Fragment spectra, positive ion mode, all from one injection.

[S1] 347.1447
(347.145 100) [precursor] (329.169 7) (288.132 5) [C12H20N2O6+•] (255.098 5) [C11H15N2O5+ loss of C3H8O3] (314.110 5) (329.134 4)
(211.108 3) [C10H15N2O3+ loss of C4H8O5] (270.121 3) [C12H18N2O5+•] (138.055 3) [C7H8NO2+] (110.060 3) [C6H8NO+] (58.066 3) [C3H8N+] (269.113 3) [C12H17N2O5+ loss of C2H6O3]
(201.074 2) (86.061 2) [C4H8NO+] (332.121 2) [C13H20N2O8+•] (84.045 2) [C4H6NO+] (111.044 2) [C6H7O2+] (126.055 2) [C6H8NO2+]
(311.160 2) (83.050 2) [C5H7O+] (72.081 2) [C4H10N+] (111.092 2) [C6H11N2+]
-> C14H23N2O8+; most likely C14H22N2O8 as [M+H]+. No structure assigned. (p = 0.92). Retention time: 0.9 min.

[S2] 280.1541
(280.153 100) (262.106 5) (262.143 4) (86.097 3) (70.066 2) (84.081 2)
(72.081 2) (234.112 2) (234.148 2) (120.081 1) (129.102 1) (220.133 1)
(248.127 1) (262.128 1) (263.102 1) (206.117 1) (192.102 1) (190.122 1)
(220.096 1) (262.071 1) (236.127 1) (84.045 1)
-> Ion formula C15H22NO4+; adduct and structure open. Retention time: 1.5 min.

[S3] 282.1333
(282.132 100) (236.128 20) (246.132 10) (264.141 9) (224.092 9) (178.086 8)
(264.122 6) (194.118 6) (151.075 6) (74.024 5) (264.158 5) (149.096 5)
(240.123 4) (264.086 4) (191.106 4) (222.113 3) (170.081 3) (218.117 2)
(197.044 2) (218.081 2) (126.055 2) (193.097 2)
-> Mass differences fit C2H2O to 240.123, CH2O2 to 236.128, C2H4O2 to 222.113, CH2O2 + H2O to 218.117. Low-mass fragments fit 149.096 C10H13O+, 126.055 C6H8NO2+, 74.024 C2H4NO2+. No confident formula. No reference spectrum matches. Retention time: 1.7 min.

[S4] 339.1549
(339.156 100) [precursor] (321.144 30) [C16H21N2O5+ loss of H2O] (321.110 19) (307.128 15) (226.082 12) (293.114 8) [C14H17N2O5+ loss of C2H6O]
(289.118 8) [C15H17N2O4+ loss of CH6O2] (303.135 6) [C16H19N2O4+ loss of 2 H2O] (322.128 6) (307.092 5) (232.097 5) [C13H14NO3+ loss of C3H9NO3] (177.091 5) [C11H13O2+ loss of C5H10N2O4]
(247.108 4) [C13H15N2O3+ loss of C3H8O3] (293.149 4) (275.103 4) [C14H15N2O4+ loss of C2H8O2] (261.124 4) [C14H17N2O3+ loss of C2H6O3] (322.092 4) (275.089 4)
(233.081 4) [C13H13O4+ loss of C3H10N2O2] (279.098 4) [C13H15N2O5+ loss of C3H8O] (229.086 4) [C14H13O3+ loss of C2H10N2O3] (247.096 4)
-> Tentative composition C16H23N2O6+. (p = 0.55). Retention time: 2.2 min.
Candidates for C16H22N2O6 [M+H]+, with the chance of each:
  0.11 Pyriferine b, C=C1CCC(OC)C(=O)C1=C(O)C1(C)NC(=O)CCC(N)C(=O)O1
  0.89 something else

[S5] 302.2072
(86.097 100) [C5H12N+] (185.165 88) [C10H21N2O+ loss of C4H7NO3] (72.081 62) [C4H10N+] (213.160 40) [C11H21N2O2+ loss of C3H7NO2] (302.212 21) [precursor] (203.139 13) [C9H19N2O3+ loss of C5H9NO]
(189.123 11) [C8H17N2O3+ loss of C6H11NO] (102.092 7) [C5H12NO+] (228.159 7) [C12H22NO3+ loss of C2H6N2O] (70.066 6) [C4H8N+] (228.123 5) [C11H18NO4+ loss of C3H10N2] (84.081 5) [C5H10N+]
(284.113 5) (84.045 4) [C4H6NO+] (102.055 4) [C4H8NO2+] (74.061 4) [C3H8NO+] (129.102 4) [C6H13N2O+ loss of C8H15NO3] (284.149 4)
(116.071 4) (138.055 4) (98.061 4) (58.066 4)
-> [M+H]+ of C14H27N3O4; a weak lead is Ile-Val-Ala, CCC(C)C(N)C(=O)NC(C(=O)NC(C)C(=O)O)C(C)C or something close to it. (p = 0.51). Retention time: 2.4 min.
Candidates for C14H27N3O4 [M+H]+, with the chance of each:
  0.24 Ile-Val-Ala, CCC(C)C(N)C(=O)NC(C(=O)NC(C)C(=O)O)C(C)C
  0.04 Val-Ile-Ala, CCC(C)C(NC(=O)C(N)C(C)C)C(=O)NC(C)C(=O)O
  0.03 Leu-Val-Ala, CC(C)CC(N)C(=O)NC(C(=O)NC(C)C(=O)O)C(C)C
  0.69 something else

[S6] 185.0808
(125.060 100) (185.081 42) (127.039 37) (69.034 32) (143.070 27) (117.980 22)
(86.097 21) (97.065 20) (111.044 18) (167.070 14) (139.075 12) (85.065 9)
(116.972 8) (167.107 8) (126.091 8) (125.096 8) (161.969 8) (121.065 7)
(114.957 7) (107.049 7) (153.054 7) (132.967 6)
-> Mass differences fit H2O to 167.070, C2H2O to 143.070, CH2O2 to 139.075, C2H4O2 to 125.060. Low-mass fragments fit 143.070 C7H11O3+, 127.039 C6H7O3+, 125.096 C8H13O+, 125.060 C7H9O2+, 121.065 C8H9O+, 111.044 C6H7O2+, 107.049 C7H7O+, 97.065 C6H9O+, 85.065 C5H9O+. No confident formula. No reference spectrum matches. Retention time: 2.7 min.

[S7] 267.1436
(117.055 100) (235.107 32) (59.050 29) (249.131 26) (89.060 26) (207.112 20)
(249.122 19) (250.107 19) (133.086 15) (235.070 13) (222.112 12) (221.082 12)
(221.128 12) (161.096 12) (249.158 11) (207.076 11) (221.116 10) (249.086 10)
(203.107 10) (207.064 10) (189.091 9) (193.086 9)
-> Ion formula C11H23O7+; adduct and structure open. A better scan would help confirm this. Retention time: 2.8 min.

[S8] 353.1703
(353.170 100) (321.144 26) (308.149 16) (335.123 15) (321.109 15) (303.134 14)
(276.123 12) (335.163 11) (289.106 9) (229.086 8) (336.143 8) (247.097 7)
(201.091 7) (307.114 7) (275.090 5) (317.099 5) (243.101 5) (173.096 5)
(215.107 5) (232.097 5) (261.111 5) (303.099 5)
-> Mass differences fit CH4O to 321.144, CH3NO to 308.149. Low-mass fragments fit 173.096 C12H13O+. No confident formula. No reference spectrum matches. Retention time: 3.1 min.

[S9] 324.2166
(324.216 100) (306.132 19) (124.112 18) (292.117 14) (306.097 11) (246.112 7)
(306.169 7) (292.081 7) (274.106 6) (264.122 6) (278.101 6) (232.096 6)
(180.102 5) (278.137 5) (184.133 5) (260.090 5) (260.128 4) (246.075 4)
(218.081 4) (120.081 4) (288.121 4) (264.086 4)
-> C18H30NO4+; most likely C18H29NO4 as [M+H]+. No structure assigned. Retention time: 3.1 min.

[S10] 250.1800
(250.180 100) [precursor] (91.055 33) [C7H7+ loss of C8H17NO2] (115.076 20) [C6H11O2+ loss of C9H13N] (158.117 13) [C8H16NO2+ loss of C7H8] (232.096 8) (218.117 6)
(218.081 5) (190.086 5) (232.133 3) (222.112 3) (204.102 3) (86.097 3) [C5H12N+ loss of C10H12O2]
(232.152 2) (190.123 2) [C12H16NO+ loss of C3H8O] (190.050 2) (176.071 2) (162.091 2) [C10H12NO+ loss of C5H12O] (55.055 2) [C4H7+ loss of C11H17NO2]
(237.087 2) (72.081 2) [C4H10N+ loss of C11H14O2] (176.107 2) [C11H14NO+ loss of C4H10O] (150.091 2) [C9H12NO+ loss of C6H12O]
-> C15H24NO2+; most likely C15H24NO2 as [M]+. No structure assigned. (p = 0.72). Retention time: 3.2 min.
Candidates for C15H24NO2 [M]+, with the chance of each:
  0.08 COC(=O)CCCC[N+](C)(C)Cc1ccccc1 (in silico)
  0.03 C[N+](C)(CCCCCC(=O)O)Cc1ccccc1 (in silico)
  0.03 benzyl-dimethyl-(3-propanoyloxypropyl)azanium, CCC(=O)OCCC[N+](C)(C)Cc1ccccc1
  0.86 something else

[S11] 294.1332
(294.133 100) [precursor] (262.107 59) [C14H16NO4+ loss of CH4O] (234.112 17) [C13H16NO3+ loss of C2H4O2] (276.122 14) (202.086 10) [C12H12NO2+ loss of C3H8O3] (276.158 8)
(276.195 7) (262.144 7) (276.086 6) (248.127 6) (216.102 5) [C13H14NO2+ loss of C2H6O3] (174.091 5) [C11H12NO+ loss of C4H8O4]
(230.081 5) [C13H12NO3+ loss of C2H8O2] (188.107 5) [C12H14NO+ loss of C3H6O4] (244.097 5) [C14H14NO3+ loss of CH6O2] (262.071 5) (86.097 4) [C5H12N+] (220.096 4) [C12H14NO3+ loss of C3H6O2]
(248.091 4) (234.075 4) (160.075 3) [C10H10NO+ loss of C5H10O4] (220.133 3) [C13H18NO2+ loss of C2H2O3]
-> C15H20NO5+; most likely C15H19NO5 as [M+H]+. No structure assigned. (p = 0.82). Retention time: 3.3 min.

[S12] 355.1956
(117.055 100) [C5H9O3+] (89.060 37) [C4H9O2+] (59.050 23) [C3H7O+] (133.086 17) [C6H13O3+] (161.081 7) [C7H13O4+ loss of C8H18O5] (291.121 5)
(323.120 5) (231.101 5) (337.121 4) (277.104 4) (245.117 4) (189.091 4)
(203.107 4) (217.086 4) (177.112 4) (161.096 3) (319.116 3) (309.129 3)
(87.045 3) (323.159 3) (259.096 3) (337.138 3)
-> [M+H]+ of C15H30O9; a weak lead is COC(=O)COCCOCCOCCOCCOCCOCCO or something close to it. Class: Carboxylic acids and derivatives. (p = 0.51). Retention time: 3.4 min.
Candidates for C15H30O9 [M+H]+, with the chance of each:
  0.27 COC(=O)COCCOCCOCCOCCOCCOCCO
  0.73 something else

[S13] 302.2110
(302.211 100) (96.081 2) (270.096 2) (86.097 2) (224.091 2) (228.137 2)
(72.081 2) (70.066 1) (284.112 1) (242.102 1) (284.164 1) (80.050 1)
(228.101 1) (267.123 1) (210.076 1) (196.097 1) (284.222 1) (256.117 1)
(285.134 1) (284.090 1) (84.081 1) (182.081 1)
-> Tentative composition C19H28NO2+. Retention time: 3.5 min.

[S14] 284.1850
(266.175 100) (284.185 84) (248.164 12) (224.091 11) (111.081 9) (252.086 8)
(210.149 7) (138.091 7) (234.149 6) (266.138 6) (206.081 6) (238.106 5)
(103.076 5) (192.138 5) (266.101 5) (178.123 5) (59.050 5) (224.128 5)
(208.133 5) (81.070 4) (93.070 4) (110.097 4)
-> Ion formula C15H26NO4+; adduct and structure open. Retention time: 3.5 min.

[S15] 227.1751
(114.092 100) [C6H12NO+ loss of C6H11NO] (99.044 38) [C5H7O2+ loss of C7H16N2] (167.070 33) (227.175 28) [precursor] (181.086 23) (123.081 21) [C8H11O+ loss of C4H12N2O]
(209.164 20) [C12H21N2O+ loss of H2O] (149.096 19) [C10H13O+ loss of C2H10N2O] (96.081 16) [C6H10N+ loss of C6H13NO2] (149.060 16) (121.065 15) [C8H9O+ loss of C4H14N2O] (95.050 14) [C6H7O+ loss of C6H16N2O]
(195.065 14) (93.070 14) [C7H9+ loss of C5H14N2O2] (177.091 14) (135.080 14) [C9H11O+ loss of C3H12N2O] (209.117 14) (125.060 14) [C7H9O2+ loss of C5H14N2]
(109.065 13) [C7H9O+ loss of C5H14N2O] (169.086 13) (107.086 12) [C8H11+ loss of C4H12N2O2] (153.054 10)
-> Tentative composition C12H23N2O2+. (p = 0.81). Retention time: 3.5 min.

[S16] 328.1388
(328.138 100) [precursor] (310.128 84) [C15H20NO6+ loss of H2O] (296.113 78) [C14H18NO6+ loss of CH4O] (140.107 55) [C8H14NO+ loss of C7H8O6] (268.118 50) [C13H18NO5+ loss of C2H4O2] (250.107 47)
(278.102 43) (208.097 41) [C11H14NO3+ loss of C4H8O4] (282.133 29) (222.112 29) [C12H16NO3+ loss of C3H6O4] (209.128 29) (236.091 23)
(311.112 23) [C15H19O7+ loss of NH3] (310.165 22) (269.149 22) (265.107 21) [C14H17O5+ loss of CH5NO2] (310.199 20) (236.128 19)
(293.102 19) [C15H17O6+ loss of H2O + NH3] (264.122 18) (183.077 18) (70.066 18) [C4H8N+]
-> C15H22NO7+; most likely C15H21NO7 as [M+H]+. No structure assigned. (p = 0.84). Retention time: 3.6 min.

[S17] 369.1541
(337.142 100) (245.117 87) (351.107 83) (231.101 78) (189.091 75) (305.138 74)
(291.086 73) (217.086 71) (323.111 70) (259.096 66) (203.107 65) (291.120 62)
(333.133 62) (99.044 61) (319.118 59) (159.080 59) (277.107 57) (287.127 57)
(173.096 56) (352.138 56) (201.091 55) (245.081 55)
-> C18H25O8+; most likely C18H24O8 as [M+H]+. No structure assigned. Retention time: 3.7 min.

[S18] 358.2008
(358.201 100) [precursor] (148.112 52) [C10H14N+] (86.097 10) [C5H12N+] (323.112 6) (326.124 5) (295.117 5)
(280.117 4) (340.247 4) (341.123 4) (199.180 4) (323.149 3) (263.091 3)
(309.097 3) (298.129 3) (235.096 3) [C13H15O4+ loss of C8H13N] (93.070 3) [C7H9+] (340.138 3) (140.107 3) [C8H14NO+]
(322.237 3) (305.138 3) (340.211 2) (266.102 2)
-> Tentative composition C21H28NO4+. (p = 0.67). Retention time: 4.2 min.

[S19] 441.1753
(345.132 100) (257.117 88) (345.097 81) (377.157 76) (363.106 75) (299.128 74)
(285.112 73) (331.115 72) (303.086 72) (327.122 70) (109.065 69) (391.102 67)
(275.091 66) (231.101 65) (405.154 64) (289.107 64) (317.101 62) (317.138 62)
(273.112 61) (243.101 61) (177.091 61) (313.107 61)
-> Tentative composition C21H29O10+. Retention time: 4.2 min.

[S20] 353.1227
(335.146 100) (353.119 93) (275.091 92) (335.111 82) (307.117 79) (247.096 79) [C14H15O4+ loss of C3H6O4]
(229.086 77) [C14H13O3+ loss of C3H8O5] (215.106 76) [C14H15O2+ loss of C3H6O6] (275.127 76) (321.147 73) (261.112 66) (289.106 65)
(317.138 65) (257.117 64) [C16H17O3+ loss of CH4O5] (247.133 63) [C15H19O3+ loss of C2H2O5] (289.143 62) (187.112 59) [C13H15O+ loss of C4H6O7] (229.122 58) [C15H17O2+ loss of C2H4O6]
(233.117 57) [C14H17O3+ loss of C3H4O5] (201.091 56) [C13H13O2+ loss of C4H8O6] (233.081 55) [C13H13O4+ loss of C4H8O4] (231.102 54) [C14H15O3+ loss of C3H6O5]
-> Ion formula C17H21O8+; adduct and structure open. (p = 0.91). Retention time: 4.3 min.

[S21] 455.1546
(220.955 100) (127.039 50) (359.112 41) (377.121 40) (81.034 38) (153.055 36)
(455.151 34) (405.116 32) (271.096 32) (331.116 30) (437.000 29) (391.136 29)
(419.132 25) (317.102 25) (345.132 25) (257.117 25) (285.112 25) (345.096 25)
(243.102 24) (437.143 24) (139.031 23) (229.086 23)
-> Tentative composition C21H27O11+. Retention time: 4.3 min.

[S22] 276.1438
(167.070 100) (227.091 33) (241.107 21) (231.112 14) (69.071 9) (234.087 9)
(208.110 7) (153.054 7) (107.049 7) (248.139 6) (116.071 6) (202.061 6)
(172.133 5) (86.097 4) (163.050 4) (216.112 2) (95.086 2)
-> Mass differences fit H2O + NH3 to 241.107. Low-mass fragments fit 116.071 C5H10NO2+, 107.049 C7H7O+. No confident formula. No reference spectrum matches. Retention time: 4.5 min.

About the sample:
Source given for the study: environmental samples
Mass spectrometer: QExactive+
Study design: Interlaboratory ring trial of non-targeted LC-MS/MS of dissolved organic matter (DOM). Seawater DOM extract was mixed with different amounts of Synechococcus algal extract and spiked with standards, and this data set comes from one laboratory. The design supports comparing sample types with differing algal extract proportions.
Treatment: DOM plus medium algal extract (15 ug)
Material: seawater DOM extract (SPE PPL) mixed with algal extract
Project: DOM LCMS Interlab Ring Trial - Lab 9
Repository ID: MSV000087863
